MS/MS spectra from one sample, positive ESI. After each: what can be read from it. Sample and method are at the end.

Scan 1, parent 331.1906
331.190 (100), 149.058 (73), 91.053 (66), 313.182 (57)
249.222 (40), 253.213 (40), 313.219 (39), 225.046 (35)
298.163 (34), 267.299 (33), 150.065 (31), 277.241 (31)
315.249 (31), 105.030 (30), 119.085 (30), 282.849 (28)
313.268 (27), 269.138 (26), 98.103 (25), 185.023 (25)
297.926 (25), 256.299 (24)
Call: Ion formula probably C18H28NaO4+. This ion alone may not settle the call. Much of the strong signal is not assigned to this ion. Elutes at 6.0 min.

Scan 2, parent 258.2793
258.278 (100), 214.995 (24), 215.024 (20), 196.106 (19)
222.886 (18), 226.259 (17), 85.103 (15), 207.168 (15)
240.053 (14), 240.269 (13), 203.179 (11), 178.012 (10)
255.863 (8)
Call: Precursor loses H2O to 240.269. Ion formula probably C16H36NO+. This scan alone may not settle the call. Much of the strong signal is not assigned to this ion. Elutes at 5.8 min.

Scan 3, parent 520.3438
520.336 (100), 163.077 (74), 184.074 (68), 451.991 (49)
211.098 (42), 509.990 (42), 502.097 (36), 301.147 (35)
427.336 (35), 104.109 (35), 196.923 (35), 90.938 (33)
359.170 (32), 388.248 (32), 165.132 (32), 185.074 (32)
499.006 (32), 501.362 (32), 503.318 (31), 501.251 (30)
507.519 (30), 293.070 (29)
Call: Precursor loses NH3 to 503.318. Composition C26H51NO7P+; not identified further. This scan alone may not settle the call. Elutes at 5.9 min.

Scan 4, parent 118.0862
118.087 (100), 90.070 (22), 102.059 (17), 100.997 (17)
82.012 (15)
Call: Ion formula probably C5H12NO2+. Elutes at 5.8 min.

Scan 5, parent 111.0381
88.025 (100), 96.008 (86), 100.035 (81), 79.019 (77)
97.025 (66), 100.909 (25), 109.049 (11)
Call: Unassigned. Elutes at 5.8 min.

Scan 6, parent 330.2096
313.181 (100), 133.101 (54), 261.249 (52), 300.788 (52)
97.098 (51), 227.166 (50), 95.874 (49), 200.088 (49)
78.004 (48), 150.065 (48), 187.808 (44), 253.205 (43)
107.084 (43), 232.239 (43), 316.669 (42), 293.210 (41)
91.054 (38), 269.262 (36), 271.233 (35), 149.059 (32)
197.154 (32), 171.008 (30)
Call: Precursor loses NH3 to 313.181. Elutes at 6.0 min.

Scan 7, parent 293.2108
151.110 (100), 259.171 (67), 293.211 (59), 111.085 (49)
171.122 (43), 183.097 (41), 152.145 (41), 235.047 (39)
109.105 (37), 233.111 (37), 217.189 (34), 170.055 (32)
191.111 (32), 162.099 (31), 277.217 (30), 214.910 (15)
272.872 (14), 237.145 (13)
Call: Ion formula probably C18H29O3+. This spectrum alone may not be enough to confirm it. Much of the strong signal is not assigned to this ion. Elutes at 5.8 min.

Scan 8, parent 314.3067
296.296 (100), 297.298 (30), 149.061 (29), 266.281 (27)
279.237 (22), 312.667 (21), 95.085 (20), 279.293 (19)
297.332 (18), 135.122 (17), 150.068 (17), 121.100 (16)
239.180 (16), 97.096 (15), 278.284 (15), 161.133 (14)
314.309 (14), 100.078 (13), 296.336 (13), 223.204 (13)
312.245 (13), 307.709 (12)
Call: Precursor loses H2O to 296.296, 2 H2O to 278.284. Fragments: 296.296 C19H38NO+, 278.284 C19H36N+, 121.100 C9H13+, 95.085 C7H11+. Ion formula probably C19H40NO2+. Elutes at 5.9 min.

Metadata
Organism or sample type: Homo sapiens
Mass spectrometer: maXis
This injection: clinical group: healthy; method: C18 positive ESI, maXis Q-TOF; material: skin swab, Foot; time: week 9; treatment: personal products resumed
Title: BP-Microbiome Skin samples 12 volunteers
